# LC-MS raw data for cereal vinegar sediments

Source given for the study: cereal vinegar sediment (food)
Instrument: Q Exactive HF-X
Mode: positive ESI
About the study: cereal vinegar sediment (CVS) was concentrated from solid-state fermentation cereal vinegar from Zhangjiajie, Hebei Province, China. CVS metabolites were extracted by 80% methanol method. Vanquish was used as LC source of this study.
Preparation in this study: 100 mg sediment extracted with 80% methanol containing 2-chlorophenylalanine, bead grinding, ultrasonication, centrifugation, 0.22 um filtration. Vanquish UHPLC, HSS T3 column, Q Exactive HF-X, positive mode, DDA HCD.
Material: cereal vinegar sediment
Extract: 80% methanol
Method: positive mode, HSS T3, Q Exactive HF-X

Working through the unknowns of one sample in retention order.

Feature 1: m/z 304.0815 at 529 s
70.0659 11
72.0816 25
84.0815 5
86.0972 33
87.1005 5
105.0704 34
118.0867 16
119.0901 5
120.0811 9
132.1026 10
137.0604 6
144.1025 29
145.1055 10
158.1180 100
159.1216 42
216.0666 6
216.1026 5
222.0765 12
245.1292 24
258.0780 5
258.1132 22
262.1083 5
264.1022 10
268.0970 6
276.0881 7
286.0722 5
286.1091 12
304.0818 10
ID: Ion formula probably C15H14NO6+. The call may need more than this one scan.

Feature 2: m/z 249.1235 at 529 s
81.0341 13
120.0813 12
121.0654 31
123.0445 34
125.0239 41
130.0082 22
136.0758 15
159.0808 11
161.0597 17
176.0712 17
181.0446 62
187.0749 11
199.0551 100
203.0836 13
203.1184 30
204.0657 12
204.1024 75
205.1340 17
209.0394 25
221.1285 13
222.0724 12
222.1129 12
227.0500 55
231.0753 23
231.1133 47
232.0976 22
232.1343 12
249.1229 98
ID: Mass differences fit NH3 to 232.0976, H2O to 231.1133, CH3NO to 204.1024, CH2O2 to 203.1184. By mass alone: 125.0239 C6H5O3+, 123.0445 C7H7O2+, 121.0654 C8H9O+, 120.0813 C8H10N+, 81.0341 C5H5O+. No confident formula. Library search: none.

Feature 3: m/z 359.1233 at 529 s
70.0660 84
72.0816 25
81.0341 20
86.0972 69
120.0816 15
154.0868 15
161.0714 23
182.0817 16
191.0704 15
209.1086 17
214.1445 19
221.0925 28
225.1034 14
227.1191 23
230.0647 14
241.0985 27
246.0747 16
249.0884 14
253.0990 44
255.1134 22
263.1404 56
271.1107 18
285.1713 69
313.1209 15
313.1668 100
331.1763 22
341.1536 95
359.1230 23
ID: By mass alone: 154.0868 C8H12NO2+, 120.0816 C8H10N+, 86.0972 C5H12N+, 81.0341 C5H5O+, 72.0816 C4H10N+, 70.0660 C4H8N+. Possible markers: 120.0816 (phenylalanine immonium), 86.0972 (leucine or isoleucine immonium), 70.0660 (proline immonium). No confident formula. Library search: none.

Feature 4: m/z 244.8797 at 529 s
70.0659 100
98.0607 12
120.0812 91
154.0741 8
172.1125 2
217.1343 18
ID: No confident formula. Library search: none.

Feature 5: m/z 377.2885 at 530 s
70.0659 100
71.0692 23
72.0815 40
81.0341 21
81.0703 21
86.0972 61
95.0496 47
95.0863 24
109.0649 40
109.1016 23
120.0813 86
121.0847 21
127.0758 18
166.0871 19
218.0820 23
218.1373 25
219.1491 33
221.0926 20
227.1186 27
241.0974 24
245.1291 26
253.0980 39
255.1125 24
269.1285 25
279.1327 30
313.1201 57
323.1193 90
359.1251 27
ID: By mass alone: 166.0871 C9H12NO2+, 127.0758 C7H11O2+, 120.0813 C8H10N+, 109.1016 C8H13+, 109.0649 C7H9O+, 95.0863 C7H11+, 95.0496 C6H7O+, 86.0972 C5H12N+, 81.0703 C6H9+, 81.0341 C5H5O+, 72.0815 C4H10N+, 70.0659 C4H8N+. Possible markers: 120.0813 (phenylalanine immonium), 86.0972 (leucine or isoleucine immonium), 70.0659 (proline immonium). No confident formula. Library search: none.

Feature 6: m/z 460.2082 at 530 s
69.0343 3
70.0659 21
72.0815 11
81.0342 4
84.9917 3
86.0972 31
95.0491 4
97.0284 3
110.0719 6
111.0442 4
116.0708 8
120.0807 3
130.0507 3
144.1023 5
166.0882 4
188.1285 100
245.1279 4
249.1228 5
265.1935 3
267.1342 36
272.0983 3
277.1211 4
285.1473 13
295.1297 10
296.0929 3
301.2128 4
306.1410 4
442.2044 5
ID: By mass alone: 144.1023 C7H14NO2+, 116.0708 C5H10NO2+, 110.0719 C5H8N3+, 86.0972 C5H12N+, 72.0815 C4H10N+, 70.0659 C4H8N+. Possible markers: 86.0972 (leucine or isoleucine immonium), 70.0659 (proline immonium). No confident formula. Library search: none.

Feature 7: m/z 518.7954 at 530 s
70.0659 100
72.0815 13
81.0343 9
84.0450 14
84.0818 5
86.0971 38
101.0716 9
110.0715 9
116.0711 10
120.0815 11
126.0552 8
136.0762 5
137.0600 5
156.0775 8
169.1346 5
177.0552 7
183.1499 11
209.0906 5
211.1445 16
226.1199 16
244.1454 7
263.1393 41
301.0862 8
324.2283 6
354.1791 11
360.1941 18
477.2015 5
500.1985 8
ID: By mass alone: 169.1346 C9H17N2O+, 156.0775 C6H10N3O2+, 136.0762 C8H10NO+, 126.0552 C6H8NO2+, 120.0815 C8H10N+, 116.0711 C5H10NO2+, 110.0715 C5H8N3+, 101.0716 C4H9N2O+, 86.0971 C5H12N+, 84.0450 C4H6NO+, 81.0343 C5H5O+, 72.0815 C4H10N+, 70.0659 C4H8N+. Possible markers: 86.0971 (leucine or isoleucine immonium), 70.0659 (proline immonium). No confident formula. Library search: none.

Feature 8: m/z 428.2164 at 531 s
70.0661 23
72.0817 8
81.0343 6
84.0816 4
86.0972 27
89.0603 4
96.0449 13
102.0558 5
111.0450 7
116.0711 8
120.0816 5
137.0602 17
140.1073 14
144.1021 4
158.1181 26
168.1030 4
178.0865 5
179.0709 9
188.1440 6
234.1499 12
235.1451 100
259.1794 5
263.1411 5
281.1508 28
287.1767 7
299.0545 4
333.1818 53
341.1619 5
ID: By mass alone: 158.1181 C8H16NO2+, 140.1073 C8H14NO+, 116.0711 C5H10NO2+, 111.0450 C6H7O2+, 96.0449 C5H6NO+, 86.0972 C5H12N+, 81.0343 C5H5O+, 72.0817 C4H10N+, 70.0661 C4H8N+. Possible markers: 86.0972 (leucine or isoleucine immonium), 70.0661 (proline immonium). No confident formula. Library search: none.
